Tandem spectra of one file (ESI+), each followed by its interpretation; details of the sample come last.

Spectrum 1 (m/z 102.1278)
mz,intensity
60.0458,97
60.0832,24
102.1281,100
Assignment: Ion formula probably C6H16N+. RT 223 s.

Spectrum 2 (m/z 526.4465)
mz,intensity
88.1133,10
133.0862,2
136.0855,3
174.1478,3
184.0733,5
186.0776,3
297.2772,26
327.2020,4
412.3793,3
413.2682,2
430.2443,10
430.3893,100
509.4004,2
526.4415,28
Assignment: Small ions: 88.1133 C5H14N+. Ranked ion formulas (unconfirmed): C31H60NO5+ 0.54. RT 245 s.

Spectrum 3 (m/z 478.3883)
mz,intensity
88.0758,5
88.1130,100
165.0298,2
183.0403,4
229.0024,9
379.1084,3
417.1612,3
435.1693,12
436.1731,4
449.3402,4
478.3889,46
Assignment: Small ions: 88.1130 C5H14N+, 88.0758 C4H10NO+. Ranked ion formulas (unconfirmed): C29H52NO4+ 0.42. RT 239 s.

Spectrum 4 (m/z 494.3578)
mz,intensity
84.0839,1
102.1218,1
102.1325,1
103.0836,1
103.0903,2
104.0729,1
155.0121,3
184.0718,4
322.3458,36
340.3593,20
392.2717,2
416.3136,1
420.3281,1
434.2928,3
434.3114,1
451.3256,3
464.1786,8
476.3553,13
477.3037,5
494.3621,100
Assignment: A weak lead: LPE O-20:1, C25H52NO6P, [M+H]+. This scan alone may not settle the call. RT 228 s.
Peak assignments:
494.3621: C25H53NO6P+ (precursor)
340.3593: C22H46NO+
322.3458: C22H44N+

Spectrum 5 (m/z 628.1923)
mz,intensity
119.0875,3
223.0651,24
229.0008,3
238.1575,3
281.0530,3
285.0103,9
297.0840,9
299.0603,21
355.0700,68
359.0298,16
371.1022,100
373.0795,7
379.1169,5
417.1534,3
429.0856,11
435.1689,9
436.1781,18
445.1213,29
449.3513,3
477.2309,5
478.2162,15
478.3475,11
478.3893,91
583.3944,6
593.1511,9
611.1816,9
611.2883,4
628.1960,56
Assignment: Reads as siloxane background ion. RT 239 s.

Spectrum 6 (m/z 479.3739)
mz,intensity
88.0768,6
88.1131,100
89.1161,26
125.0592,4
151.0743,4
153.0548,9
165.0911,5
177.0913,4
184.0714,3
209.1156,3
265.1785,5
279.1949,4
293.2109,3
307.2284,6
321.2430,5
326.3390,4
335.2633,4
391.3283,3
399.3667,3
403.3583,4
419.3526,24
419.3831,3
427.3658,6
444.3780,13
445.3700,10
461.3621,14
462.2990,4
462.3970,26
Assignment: Precursor loses C2H4O2 to 419.3526. Small ions: 88.1131 C5H14N+, 88.0768 C4H10NO+. RT 250 s.

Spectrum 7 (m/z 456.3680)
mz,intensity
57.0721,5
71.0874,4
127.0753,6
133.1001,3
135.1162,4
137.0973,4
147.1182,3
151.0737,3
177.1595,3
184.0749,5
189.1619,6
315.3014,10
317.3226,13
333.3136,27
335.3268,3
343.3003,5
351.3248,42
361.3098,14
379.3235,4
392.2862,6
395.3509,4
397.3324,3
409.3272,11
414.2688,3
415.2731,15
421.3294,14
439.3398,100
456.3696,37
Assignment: Ion formula probably C26H50NO5+. The call may need more than this one scan. RT 242 s.

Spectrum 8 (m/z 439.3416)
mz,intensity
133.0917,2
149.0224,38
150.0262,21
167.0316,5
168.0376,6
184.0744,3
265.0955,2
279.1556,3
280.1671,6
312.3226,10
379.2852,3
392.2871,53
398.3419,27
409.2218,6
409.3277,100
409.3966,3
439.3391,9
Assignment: Ion formula probably C26H47O5+. Another ion of the same compound would help confirm this. RT 242 s.

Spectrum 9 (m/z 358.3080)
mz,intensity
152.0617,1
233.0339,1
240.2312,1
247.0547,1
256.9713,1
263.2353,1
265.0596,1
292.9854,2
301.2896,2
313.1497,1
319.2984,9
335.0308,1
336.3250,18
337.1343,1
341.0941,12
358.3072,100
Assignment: Composition C22H41NNaO+; not identified further. Another ion of the same compound would help confirm this. RT 234 s.

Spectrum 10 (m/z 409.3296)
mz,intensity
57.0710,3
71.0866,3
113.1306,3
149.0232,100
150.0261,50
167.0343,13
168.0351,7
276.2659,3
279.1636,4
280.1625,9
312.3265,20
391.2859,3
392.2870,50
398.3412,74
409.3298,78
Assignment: Ion formula probably C23H46NaO4+. Another ion of the same compound would help confirm this. RT 241 s.

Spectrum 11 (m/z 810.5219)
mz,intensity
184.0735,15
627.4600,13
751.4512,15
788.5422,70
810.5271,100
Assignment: Ion formula probably C42H78NNaO10P+. Another ion of the same compound would help confirm this. RT 230 s.

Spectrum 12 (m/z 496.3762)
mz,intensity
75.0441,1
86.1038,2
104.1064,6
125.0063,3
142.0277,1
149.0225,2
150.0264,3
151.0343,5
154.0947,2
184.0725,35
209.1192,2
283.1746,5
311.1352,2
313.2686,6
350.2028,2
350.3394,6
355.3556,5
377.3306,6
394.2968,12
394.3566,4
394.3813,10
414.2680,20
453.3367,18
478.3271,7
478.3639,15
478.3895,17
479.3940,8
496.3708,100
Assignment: Precursor loses C2H8NO4P to 355.3556. Small ions: 104.1064 C5H14NO+. RT 236 s.

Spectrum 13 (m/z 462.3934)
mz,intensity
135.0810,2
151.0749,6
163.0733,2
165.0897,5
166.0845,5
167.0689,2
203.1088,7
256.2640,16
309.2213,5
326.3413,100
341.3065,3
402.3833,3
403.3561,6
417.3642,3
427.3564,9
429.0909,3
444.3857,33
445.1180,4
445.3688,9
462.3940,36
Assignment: Ion formula probably C29H52NO3+. This scan alone may not settle the call. RT 249 s.
Peak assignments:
462.3940: C29H52NO3+ (precursor)
445.3688: C29H49O3+
444.3857: C29H50NO2+
427.3564: C29H47O2+
403.3561: C27H47O2+
326.3413: C21H44NO+
256.2640: C16H34NO+
151.0749: C9H11O2+

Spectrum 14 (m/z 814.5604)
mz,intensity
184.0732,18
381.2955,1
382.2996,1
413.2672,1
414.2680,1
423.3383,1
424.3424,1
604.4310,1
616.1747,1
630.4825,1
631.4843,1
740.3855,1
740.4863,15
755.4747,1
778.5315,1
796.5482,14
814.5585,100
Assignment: A weak lead: PC 36:4;O2, C44H80NO10P, [M+H]+. RT 222 s.
Peak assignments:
814.5585: C44H81NO10P+ (precursor)
796.5482: C44H79NO9P+
740.4863: C40H71NO9P+
631.4843: C39H68O4P+

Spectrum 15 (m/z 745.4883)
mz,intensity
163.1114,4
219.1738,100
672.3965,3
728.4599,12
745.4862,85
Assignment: Tentatively CC(C)(C)c1cc(Cn2c(=O)n(Cc3cc(C(C)(C)C)c(O)c(C(C)(C)C)c3)c(=O)n(Cc3cc(C(C)(C)C)c(O)c(C(C)(C)C)c3)c2=O)ccc1O (C44H61N3O6, [M+NH4]+). Class: Benzene and substituted derivatives. RT 253 s.
Candidates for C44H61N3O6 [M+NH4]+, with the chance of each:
CC(C)(C)c1cc(Cn2c(=O)n(Cc3cc(C(C)(C)C)c(O)c(C(C)(C)C)c3)c(=O)n(Cc3cc(C(C)(C)C)c(O)c(C(C)(C)C)c3)c2=O)ccc1O: 67%
none of these: 33%
Peak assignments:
745.4862: C44H65N4O6+ (precursor)
163.1114: C11H15O+

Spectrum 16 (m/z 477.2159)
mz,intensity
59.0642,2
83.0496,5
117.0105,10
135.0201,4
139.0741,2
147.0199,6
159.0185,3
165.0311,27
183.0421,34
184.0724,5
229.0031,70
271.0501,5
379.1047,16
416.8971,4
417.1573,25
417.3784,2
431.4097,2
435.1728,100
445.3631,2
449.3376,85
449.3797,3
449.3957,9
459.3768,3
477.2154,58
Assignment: Ion formula probably C22H39O7P2+. RT 239 s.
Peak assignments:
477.2154: C22H39O7P2+ (precursor)
435.1728: C19H33O7P2+
417.1573: C19H31O6P2+
271.0501: C8H17O6P2+
229.0031: C5H11O6P2+
165.0311: C5H10O4P+
147.0199: C5H8O3P+
135.0201: C4H8O3P+
83.0496: C5H7O+

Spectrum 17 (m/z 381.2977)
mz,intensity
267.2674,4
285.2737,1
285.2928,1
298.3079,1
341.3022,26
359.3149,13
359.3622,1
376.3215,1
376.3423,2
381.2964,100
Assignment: Composition C21H42NaO4+; not identified further. Another ion of the same compound would help confirm this. RT 224 s.

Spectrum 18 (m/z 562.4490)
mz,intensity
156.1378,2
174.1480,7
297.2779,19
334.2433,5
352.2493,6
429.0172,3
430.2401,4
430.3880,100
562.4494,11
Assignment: Ion C31H64NO5S+, likely [M+H]+ of C31H63NO5S; structure open. Class: Fatty Acyls. This scan alone may not settle the call. RT 254 s.
Candidates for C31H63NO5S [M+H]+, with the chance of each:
3-hydroxy-2-(tetradecanoylamino)heptadecane-1-sulfonic acid, CCCCCCCCCCCCCCC(O)C(CS(=O)(=O)O)NC(=O)CCCCCCCCCCCCC: 21%
3-hydroxy-2-(pentadecanoylamino)hexadecane-1-sulfonic acid, CCCCCCCCCCCCCCC(=O)NC(CS(=O)(=O)O)C(O)CCCCCCCCCCCCC: 13%
none of these: 66%
Peak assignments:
562.4494: C31H64NO5S+ (precursor)
430.3880: C25H52NO4+
334.2433: C17H36NO3S+
297.2779: C19H37O2+

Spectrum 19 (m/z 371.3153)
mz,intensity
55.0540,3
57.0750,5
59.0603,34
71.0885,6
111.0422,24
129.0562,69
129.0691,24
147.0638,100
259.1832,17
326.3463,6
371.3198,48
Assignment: Composition C22H43O4+; not identified further. This scan alone may not settle the call. RT 254 s.

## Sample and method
Sample origin: Mus musculus
Study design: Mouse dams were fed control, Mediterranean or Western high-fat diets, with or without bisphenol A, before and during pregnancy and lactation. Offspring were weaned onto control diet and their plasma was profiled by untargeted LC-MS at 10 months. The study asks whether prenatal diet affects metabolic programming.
Run details: time: 10 months; treatment: maternal Western high-fat diet, no BPA; material: plasma
Title: Metabolomics Workbench ST000670 - GNPS - Exposure to high fat diets and bisphenol
MassIVE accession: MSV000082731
